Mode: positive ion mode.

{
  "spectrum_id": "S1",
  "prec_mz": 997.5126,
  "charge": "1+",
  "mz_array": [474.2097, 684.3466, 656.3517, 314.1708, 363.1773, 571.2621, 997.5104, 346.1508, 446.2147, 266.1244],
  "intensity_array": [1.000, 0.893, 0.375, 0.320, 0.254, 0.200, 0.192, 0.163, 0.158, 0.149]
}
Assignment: C46H69N12O13+; most likely C46H68N12O13 as [M+H]+. No structure assigned. (p = 0.73). Retention 2.4 min.
Ranked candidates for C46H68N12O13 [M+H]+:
  CC(C)CC(NC(=O)C1CCCN1C(=O)C(CCC(N)=O)NC(=O)C(Cc1cnc[nH]1)NC(=O)C1CCCN1C(=O)C1CCC(=O)N1)C(=O)N1CCCC1C(=O)N1CCCC1C(=O)NC(C(=O)O)C(C)O (in silico) 8%
  CCC(C)C(NC(=O)C1CCCN1C(=O)C(CCC(N)=O)NC(=O)C(Cc1cnc[nH]1)NC(=O)C1CCCN1C(=O)C1CCC(=O)N1)C(=O)N1CCCC1C(=O)N1CCCC1C(=O)NC(C(=O)O)C(C)O (in silico) 3%
  none of these 89%

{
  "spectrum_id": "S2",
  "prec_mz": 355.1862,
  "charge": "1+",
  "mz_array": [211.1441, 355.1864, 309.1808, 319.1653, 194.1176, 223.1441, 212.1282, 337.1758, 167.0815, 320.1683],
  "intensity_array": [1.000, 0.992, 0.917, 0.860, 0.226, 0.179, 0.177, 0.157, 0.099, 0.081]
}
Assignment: [M+H]+ of C17H26N2O6; a weak lead is CC(C)CC1C(=O)N2CCCC2C2(O)OC(C(=O)O)(C(C)C)C(=O)N12 or something close to it. (p = 0.50). Retention 2.5 min.
Ranked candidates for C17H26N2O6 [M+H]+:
  CC(C)CC1C(=O)N2CCCC2C2(O)OC(C(=O)O)(C(C)C)C(=O)N12 27%
  none of these 73%
Peak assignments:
  167.0815 = C8H11N2O2+
  194.1176 = C11H16NO2+
  211.1441 = C11H19N2O2+
  212.1282 = C11H18NO3+
  223.1441 = C12H19N2O2+
  309.1808 = C16H25N2O4+ loss of CH2O2
  319.1653 = C17H23N2O4+ loss of 2 H2O
  337.1758 = C17H25N2O5+ loss of H2O
  355.1864 = precursor

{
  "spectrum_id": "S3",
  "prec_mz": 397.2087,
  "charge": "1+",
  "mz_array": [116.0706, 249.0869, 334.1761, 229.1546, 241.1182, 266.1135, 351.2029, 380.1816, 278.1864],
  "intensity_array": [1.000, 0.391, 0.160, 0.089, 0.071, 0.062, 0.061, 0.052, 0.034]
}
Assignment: C18H29N4O6+; most likely C18H28N4O6 as [M+H]+. No structure assigned. (p = 0.80). Retention 2.5 min.
Peak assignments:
  116.0706 = C5H10NO2+
  229.1546 = C11H21N2O3+
  241.1182 = C11H17N2O4+
  249.0869 = C12H13N2O4+
  266.1135 = C12H16N3O4+
  334.1761 = C17H24N3O4+ loss of CH5NO2
  351.2029 = C17H27N4O4+ loss of CH2O2
  380.1816 = C18H26N3O6+ loss of NH3

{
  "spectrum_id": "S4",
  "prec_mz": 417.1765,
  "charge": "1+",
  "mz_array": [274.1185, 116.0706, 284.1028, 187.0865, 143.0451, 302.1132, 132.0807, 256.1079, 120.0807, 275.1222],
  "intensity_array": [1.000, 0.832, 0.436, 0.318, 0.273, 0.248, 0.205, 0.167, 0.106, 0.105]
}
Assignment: [M+H]+ of C20H24N4O6; probably NC(CC(=O)O)C(=O)NC(Cc1c[nH]c2ccccc12)C(=O)N1CCCC1C(=O)O or a near isomer. Class: Carboxylic acids and derivatives. (p = 0.72). Retention 2.6 min.
Ranked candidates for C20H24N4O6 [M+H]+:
  NC(CC(=O)O)C(=O)NC(Cc1c[nH]c2ccccc12)C(=O)N1CCCC1C(=O)O 72%
  none of these 28%
Peak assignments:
  116.0706 = C5H10NO2+
  120.0807 = C8H10N+
  132.0807 = C9H10N+
  143.0451 = C5H7N2O3+
  187.0865 = C11H11N2O+
  256.1079 = C14H14N3O2+
  274.1185 = C14H16N3O3+
  284.1028 = C15H14N3O3+
  302.1132 = C15H16N3O4+

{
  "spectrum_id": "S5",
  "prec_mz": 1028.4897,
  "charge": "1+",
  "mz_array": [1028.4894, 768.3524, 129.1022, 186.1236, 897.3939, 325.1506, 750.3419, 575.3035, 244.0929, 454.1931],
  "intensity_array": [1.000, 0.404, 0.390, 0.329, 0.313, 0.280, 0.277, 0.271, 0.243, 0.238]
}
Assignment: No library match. Formula: undetermined. Retention 2.7 min.

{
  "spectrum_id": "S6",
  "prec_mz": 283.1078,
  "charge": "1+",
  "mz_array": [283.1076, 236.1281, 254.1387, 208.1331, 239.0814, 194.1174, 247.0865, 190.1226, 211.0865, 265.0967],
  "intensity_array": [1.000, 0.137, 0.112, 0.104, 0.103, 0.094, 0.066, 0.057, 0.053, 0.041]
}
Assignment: C16H15N2O3+; most likely C16H14N2O3 as [M+H]+. No structure assigned. Retention 2.7 min.

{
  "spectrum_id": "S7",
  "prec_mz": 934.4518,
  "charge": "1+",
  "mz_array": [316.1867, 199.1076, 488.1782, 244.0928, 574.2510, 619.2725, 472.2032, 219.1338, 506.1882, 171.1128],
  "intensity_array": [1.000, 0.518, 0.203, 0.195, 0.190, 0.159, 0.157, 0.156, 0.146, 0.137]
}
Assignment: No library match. Formula: undetermined. Retention 3.6 min.

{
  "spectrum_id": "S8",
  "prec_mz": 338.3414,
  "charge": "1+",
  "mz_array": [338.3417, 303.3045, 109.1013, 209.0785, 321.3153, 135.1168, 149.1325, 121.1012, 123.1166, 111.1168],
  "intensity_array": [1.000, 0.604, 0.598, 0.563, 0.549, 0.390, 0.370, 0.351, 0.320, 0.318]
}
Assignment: Tentatively the lipid FA 22:1 amide (C22H43NO, [M+H]+). (p = 0.58). Retention 8.1 min.
Peak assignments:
  109.1013 = C8H13+
  111.1168 = C8H15+
  121.1012 = C9H13+
  123.1166 = C9H15+
  135.1168 = C10H15+
  149.1325 = C11H17+
  303.3045 = C22H39+ loss of H2O + NH3
  321.3153 = C22H41O+ loss of NH3
  338.3417 = precursor

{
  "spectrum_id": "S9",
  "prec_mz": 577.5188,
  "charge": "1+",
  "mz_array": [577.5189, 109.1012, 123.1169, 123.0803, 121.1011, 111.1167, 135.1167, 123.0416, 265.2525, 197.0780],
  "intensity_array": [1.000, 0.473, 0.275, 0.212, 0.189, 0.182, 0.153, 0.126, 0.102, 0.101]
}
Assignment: Best ion formula, uncertain: C37H69O4+. (p = 0.87). Retention 8.1 min.
Peak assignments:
  109.1012 = C8H13+
  111.1167 = C8H15+
  121.1011 = C9H13+
  123.0803 = C8H11O+
  123.1169 = C9H15+
  135.1167 = C10H15+
  265.2525 = C18H33O+
  577.5189 = precursor

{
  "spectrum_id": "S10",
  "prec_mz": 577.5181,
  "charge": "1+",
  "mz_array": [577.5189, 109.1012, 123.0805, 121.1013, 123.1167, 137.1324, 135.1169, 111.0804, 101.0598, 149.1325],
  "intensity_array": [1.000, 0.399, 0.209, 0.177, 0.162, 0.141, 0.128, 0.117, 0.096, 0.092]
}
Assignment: Best ion formula, uncertain: C37H69O4+. (p = 0.75). Retention 8.2 min.
Peak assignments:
  101.0598 = C5H9O2+
  109.1012 = C8H13+
  111.0804 = C7H11O+
  121.1013 = C9H13+
  123.0805 = C8H11O+
  123.1167 = C9H15+
  135.1169 = C10H15+
  137.1324 = C10H17+
  149.1325 = C11H17+
  577.5189 = precursor

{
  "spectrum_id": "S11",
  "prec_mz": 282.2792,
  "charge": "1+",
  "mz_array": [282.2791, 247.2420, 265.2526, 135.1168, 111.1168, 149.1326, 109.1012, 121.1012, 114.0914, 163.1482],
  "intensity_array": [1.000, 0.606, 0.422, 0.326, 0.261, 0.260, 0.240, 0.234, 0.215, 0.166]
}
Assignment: Tentatively the lipid FA 18:1 amide (C18H35NO, [M+H]+). (p = 0.52). Retention 8.2 min.
Peak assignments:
  109.1012 = C8H13+
  111.1168 = C8H15+
  114.0914 = C6H12NO+
  121.1012 = C9H13+
  135.1168 = C10H15+
  149.1326 = C11H17+
  247.2420 = C18H31+ loss of H2O + NH3
  265.2526 = C18H33O+ loss of NH3
  282.2791 = precursor

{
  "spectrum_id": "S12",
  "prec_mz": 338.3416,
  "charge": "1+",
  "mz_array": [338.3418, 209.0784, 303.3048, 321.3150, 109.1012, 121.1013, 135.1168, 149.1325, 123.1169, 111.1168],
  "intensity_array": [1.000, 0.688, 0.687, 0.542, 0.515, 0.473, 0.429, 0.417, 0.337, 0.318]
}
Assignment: Tentatively the lipid FA 22:1 amide (C22H43NO, [M+H]+). (p = 0.59). Retention 8.2 min.
Peak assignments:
  109.1012 = C8H13+
  111.1168 = C8H15+
  121.1013 = C9H13+
  123.1169 = C9H15+
  135.1168 = C10H15+
  149.1325 = C11H17+
  303.3048 = C22H39+ loss of H2O + NH3
  321.3150 = C22H41O+ loss of NH3
  338.3418 = precursor

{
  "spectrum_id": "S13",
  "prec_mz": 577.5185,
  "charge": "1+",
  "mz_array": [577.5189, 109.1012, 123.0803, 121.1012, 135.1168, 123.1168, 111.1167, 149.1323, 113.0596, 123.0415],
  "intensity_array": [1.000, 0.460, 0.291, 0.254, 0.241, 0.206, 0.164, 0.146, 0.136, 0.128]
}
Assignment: Best ion formula, uncertain: C37H69O4+. Retention 8.4 min.
Peak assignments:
  109.1012 = C8H13+
  111.1167 = C8H15+
  113.0596 = C6H9O2+
  121.1012 = C9H13+
  123.0803 = C8H11O+
  123.1168 = C9H15+
  135.1168 = C10H15+
  149.1323 = C11H17+
  577.5189 = precursor

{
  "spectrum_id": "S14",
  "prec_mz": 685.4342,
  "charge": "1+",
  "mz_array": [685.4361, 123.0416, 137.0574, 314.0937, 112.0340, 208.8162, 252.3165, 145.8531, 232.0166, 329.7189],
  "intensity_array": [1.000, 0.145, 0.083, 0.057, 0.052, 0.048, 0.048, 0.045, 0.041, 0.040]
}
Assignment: Best ion formula, uncertain: C42H63NaO4P+. Another ion of the same compound would help confirm this. Retention 10.4 min.

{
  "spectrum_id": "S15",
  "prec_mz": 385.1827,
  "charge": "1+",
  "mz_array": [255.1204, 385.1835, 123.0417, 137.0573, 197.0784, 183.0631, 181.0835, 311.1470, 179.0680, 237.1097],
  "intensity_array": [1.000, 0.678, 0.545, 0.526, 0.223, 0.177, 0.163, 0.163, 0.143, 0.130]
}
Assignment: Best ion formula, uncertain: C17H30NaO8+. (p = 0.60). Retention 10.5 min.
Peak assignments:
  123.0417 = C5H8NaO2+
  137.0573 = C6H10NaO2+
  179.0680 = C8H12NaO3+
  181.0835 = C8H14NaO3+
  183.0631 = C7H12NaO4+
  197.0784 = C8H14NaO4+
  237.1097 = C11H18NaO4+
  255.1204 = C11H20NaO5+
  311.1470 = C14H24NaO6+ loss of C3H6O2
  385.1835 = precursor

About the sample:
Organism: Streptomyces sp.
Acquired on: Q Exactive
Preparation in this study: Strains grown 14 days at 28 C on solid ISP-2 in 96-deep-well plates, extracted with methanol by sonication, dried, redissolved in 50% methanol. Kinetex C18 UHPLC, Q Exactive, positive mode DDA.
Sample metadata: extract: methanol; medium: ISP-2 agar; time: 14 days; material: culture extract; method: C18 reversed phase, positive mode DDA, Q Exactive
Study: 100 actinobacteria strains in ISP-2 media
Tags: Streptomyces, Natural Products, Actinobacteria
